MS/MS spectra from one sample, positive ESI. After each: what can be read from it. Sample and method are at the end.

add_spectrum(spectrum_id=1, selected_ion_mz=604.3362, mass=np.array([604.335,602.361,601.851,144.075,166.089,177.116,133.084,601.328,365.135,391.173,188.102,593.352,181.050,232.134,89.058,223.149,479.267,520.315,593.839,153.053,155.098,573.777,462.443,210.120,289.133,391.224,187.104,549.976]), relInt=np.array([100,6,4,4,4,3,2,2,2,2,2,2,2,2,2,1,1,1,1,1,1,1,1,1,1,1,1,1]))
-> Small ions: 144.075 C5H10N3O2+, 89.058 C4H9O2+. Possible markers: 89.058 (polyethylene glycol unit). No formula scored well. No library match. RT = 179 s

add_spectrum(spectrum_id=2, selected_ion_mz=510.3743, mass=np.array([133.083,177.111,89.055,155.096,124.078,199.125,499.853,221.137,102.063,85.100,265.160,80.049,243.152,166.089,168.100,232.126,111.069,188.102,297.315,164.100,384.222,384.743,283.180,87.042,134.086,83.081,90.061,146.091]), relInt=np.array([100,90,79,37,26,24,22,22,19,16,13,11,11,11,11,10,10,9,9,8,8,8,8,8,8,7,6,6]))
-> Small ions: 85.100 C6H13+, 80.049 C5H6N+. No formula scored well. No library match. RT = 354 s

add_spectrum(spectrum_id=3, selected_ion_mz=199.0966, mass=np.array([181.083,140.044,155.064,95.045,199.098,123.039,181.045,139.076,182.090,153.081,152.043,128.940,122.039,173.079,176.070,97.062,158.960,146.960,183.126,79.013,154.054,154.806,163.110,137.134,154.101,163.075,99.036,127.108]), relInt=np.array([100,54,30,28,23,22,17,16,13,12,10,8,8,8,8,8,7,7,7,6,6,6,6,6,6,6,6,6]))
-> C10H15O4+; most likely C10H14O4 as [M+H]+. No structure assigned. Some main peaks are unassigned, so the spectrum may be mixed. RT = 139 s

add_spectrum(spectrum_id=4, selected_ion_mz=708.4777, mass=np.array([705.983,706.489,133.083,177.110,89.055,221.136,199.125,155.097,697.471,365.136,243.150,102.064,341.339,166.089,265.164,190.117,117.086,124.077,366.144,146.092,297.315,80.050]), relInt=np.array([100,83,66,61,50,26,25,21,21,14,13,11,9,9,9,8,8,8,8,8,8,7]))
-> Small ions: 102.064 C3H8N3O+, 80.050 C5H6N+. No formula scored well. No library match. RT = 347 s

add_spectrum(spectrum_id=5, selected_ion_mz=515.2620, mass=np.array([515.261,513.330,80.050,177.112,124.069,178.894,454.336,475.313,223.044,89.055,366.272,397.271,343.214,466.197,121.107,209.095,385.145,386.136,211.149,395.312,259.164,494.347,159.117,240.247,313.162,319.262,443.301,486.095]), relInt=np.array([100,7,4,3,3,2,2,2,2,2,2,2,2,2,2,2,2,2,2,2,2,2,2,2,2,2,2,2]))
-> Small ions: 159.117 C12H15+, 80.050 C5H6N+. No formula scored well. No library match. RT = 322 s

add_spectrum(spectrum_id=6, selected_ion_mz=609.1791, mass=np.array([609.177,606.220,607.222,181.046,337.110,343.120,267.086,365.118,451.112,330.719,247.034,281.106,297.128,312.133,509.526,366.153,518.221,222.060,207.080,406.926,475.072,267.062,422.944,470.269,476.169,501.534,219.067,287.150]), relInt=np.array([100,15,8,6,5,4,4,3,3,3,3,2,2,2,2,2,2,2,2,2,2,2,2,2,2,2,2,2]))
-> Best ion formula, uncertain: C26H34NaO15+. RT = 142 s

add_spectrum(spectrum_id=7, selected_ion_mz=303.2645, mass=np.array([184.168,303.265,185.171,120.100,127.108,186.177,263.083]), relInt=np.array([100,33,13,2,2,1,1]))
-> [M]+ of C16H35N2O3; best candidate, uncertain: CCCCCCCC(=O)NCCC[N+](C)(C)CC(O)CO. RT = 168 s.
Possible structures for C16H35N2O3 [M]+ (probability): CCCCCCCC(=O)NCCC[N+](C)(C)CC(O)CO, p=51%; other, p=49%
Assigned peaks: 303.265 = C16H35N2O3+ (precursor); 184.168 = C11H22NO+ (loss of C5H13NO2)

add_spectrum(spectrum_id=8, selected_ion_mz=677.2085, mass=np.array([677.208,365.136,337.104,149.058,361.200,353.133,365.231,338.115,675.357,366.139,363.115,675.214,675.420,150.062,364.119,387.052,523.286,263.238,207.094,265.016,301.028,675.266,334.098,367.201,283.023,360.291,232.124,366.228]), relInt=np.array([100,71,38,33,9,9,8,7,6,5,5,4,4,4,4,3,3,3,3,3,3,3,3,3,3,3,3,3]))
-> No formula scored well. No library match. RT = 252 s

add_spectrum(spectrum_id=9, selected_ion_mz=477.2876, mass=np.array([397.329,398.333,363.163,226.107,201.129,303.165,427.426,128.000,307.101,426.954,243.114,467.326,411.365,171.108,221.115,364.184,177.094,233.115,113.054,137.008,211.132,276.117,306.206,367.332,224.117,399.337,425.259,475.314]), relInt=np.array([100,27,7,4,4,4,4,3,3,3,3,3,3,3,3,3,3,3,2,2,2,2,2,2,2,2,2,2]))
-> C22H46NaO7S+; most likely C22H46O7S as [M+Na]+. No structure assigned. Class: Organic sulfuric acids and derivatives. A better scan would help confirm this. RT = 407 s.
Possible structures for C22H46O7S [M+Na]+ (probability): 2-[2-(2-hexadecoxyethoxy)ethoxy]ethyl hydrogen sulfate, CCCCCCCCCCCCCCCCOCCOCCOCCOS(=O)(=O)O, p=37%; other, p=63%
Assigned peaks: 397.329 = C22H46NaO4+ (loss of SO3)

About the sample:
Organism or sample type: Homo sapiens
MS platform: maXis
Study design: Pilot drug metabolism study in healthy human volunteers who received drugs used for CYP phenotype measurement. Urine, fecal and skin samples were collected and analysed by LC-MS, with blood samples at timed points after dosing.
Material: skin
Clinical group: healthy
Project: DrugMetabolism
Tags: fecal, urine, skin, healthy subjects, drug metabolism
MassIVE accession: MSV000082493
